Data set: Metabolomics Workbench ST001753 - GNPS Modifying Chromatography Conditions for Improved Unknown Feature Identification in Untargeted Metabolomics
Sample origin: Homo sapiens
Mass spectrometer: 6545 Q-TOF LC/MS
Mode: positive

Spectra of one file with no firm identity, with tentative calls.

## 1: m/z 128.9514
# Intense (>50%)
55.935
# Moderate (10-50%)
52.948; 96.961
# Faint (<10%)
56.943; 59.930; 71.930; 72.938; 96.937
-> Likely inorganic or metal-containing ion. Confidence 0.80.

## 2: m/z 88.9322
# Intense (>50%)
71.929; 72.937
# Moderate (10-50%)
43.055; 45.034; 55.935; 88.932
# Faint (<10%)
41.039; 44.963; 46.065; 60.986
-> Likely inorganic or metal-containing ion. Confidence 0.80.

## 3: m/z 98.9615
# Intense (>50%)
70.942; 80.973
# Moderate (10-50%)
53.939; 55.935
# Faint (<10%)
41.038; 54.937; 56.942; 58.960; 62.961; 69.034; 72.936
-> Likely inorganic or metal-containing ion. Confidence 0.80.

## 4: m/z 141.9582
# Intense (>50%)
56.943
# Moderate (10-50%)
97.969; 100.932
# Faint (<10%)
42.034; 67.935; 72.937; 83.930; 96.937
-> Likely inorganic or metal-containing ion. Confidence 0.80.

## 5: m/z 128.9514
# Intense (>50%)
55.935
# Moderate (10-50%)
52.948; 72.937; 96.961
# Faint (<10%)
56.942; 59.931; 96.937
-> Likely inorganic or metal-containing ion. Confidence 0.80.

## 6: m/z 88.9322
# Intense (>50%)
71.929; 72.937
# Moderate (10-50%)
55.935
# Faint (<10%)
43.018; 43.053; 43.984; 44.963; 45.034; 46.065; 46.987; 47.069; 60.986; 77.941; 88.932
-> Likely inorganic or metal-containing ion. Confidence 0.80.

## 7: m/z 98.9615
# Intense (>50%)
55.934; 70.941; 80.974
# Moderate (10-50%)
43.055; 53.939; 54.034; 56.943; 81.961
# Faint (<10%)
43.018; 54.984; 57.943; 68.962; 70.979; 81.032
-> Likely inorganic or metal-containing ion. Confidence 0.80.

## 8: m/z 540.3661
# Intense (>50%)
104.107 [C5H14NO+]; 184.072 [C5H15NO4P+]; 540.365 [C26H55NO8P+ precursor]
# Moderate (10-50%)
522.353 [C26H53NO7P+ (loss of H2O)]
# Faint (<10%)
86.096 [C5H12N+]; 105.111; 184.040; 185.076; 258.109; 522.291
-> C26H55NO8P+; most likely C26H54NO8P as [M+H]+. No structure assigned. Likely class: Glycerophospholipids. Confidence 0.90.

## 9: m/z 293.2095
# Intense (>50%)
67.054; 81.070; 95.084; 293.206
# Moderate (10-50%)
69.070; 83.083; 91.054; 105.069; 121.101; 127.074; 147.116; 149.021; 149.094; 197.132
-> Fragments with one fitting formula: 147.116 C11H15+, 121.101 C9H13+, 91.054 C7H7+, 81.070 C6H9+, 69.070 C5H9+, 67.054 C5H7+. Often a marker: 91.054 (benzyl or tropylium); isomers are possible.

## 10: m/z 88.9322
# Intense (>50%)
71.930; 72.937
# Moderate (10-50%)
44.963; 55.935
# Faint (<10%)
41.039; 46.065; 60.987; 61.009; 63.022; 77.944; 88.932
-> Likely inorganic or metal-containing ion. Confidence 0.80.

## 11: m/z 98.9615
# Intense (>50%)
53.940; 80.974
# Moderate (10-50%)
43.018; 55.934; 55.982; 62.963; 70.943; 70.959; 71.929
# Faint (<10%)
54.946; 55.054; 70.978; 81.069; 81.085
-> Likely inorganic or metal-containing ion. Confidence 0.80.

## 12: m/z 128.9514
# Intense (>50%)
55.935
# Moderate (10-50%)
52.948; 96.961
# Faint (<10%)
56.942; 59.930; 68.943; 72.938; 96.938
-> Likely inorganic or metal-containing ion. Confidence 0.80.

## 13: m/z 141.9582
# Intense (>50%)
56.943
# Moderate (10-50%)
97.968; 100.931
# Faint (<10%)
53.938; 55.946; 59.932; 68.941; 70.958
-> Likely inorganic or metal-containing ion. Confidence 0.80.

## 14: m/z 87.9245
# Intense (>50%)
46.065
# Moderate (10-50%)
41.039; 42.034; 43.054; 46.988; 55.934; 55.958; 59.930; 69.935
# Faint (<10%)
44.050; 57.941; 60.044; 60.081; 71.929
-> Precursor loses CO to 59.930.

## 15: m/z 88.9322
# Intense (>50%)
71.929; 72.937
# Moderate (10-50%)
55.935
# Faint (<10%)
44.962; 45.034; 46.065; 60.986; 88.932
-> Likely inorganic or metal-containing ion. Confidence 0.80.

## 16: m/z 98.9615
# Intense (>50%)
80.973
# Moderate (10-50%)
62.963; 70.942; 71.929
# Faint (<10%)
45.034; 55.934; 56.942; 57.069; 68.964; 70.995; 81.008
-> Likely inorganic or metal-containing ion. Confidence 0.80.

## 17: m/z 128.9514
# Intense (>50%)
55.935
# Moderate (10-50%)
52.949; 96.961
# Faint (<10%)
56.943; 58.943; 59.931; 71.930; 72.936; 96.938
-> Likely inorganic or metal-containing ion. Confidence 0.80.

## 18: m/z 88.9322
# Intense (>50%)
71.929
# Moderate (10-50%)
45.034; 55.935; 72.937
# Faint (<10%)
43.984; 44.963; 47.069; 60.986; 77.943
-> Likely inorganic or metal-containing ion. Confidence 0.80.

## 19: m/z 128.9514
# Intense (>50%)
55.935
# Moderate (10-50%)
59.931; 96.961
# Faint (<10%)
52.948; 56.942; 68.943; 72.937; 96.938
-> Likely inorganic or metal-containing ion. Confidence 0.80.

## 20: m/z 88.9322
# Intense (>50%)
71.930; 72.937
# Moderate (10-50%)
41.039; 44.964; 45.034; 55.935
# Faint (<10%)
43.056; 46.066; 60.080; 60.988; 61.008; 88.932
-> Likely inorganic or metal-containing ion. Confidence 0.80.

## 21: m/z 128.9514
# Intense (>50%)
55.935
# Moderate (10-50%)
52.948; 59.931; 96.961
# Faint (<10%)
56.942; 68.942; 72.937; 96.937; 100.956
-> Likely inorganic or metal-containing ion. Confidence 0.80.

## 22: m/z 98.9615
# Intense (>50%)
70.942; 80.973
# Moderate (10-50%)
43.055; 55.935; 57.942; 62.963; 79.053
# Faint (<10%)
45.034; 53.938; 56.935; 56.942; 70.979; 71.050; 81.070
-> Likely inorganic or metal-containing ion. Confidence 0.80.

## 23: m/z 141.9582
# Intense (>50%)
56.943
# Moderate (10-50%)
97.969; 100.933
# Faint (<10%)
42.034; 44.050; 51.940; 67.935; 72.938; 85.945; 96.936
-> Likely inorganic or metal-containing ion. Confidence 0.80.

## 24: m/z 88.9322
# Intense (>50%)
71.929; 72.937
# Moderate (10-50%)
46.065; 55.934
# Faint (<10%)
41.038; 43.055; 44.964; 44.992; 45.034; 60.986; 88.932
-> Likely inorganic or metal-containing ion. Confidence 0.80.

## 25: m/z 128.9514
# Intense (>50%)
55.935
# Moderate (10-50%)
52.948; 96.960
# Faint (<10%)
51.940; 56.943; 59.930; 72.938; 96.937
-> Likely inorganic or metal-containing ion. Confidence 0.80.

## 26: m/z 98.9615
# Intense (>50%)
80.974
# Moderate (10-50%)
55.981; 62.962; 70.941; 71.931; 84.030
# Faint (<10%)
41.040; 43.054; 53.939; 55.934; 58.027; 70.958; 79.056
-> Likely inorganic or metal-containing ion. Confidence 0.80.

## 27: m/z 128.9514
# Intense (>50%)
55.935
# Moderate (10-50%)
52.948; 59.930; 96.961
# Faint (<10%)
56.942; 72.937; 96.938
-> Likely inorganic or metal-containing ion. Confidence 0.80.

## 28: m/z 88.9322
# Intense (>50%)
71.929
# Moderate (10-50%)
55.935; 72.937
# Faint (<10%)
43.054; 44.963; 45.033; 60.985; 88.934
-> Likely inorganic or metal-containing ion. Confidence 0.80.

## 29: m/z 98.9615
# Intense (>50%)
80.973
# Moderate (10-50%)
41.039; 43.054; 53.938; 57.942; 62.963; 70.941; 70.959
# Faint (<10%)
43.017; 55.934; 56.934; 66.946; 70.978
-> Likely inorganic or metal-containing ion. Confidence 0.80.
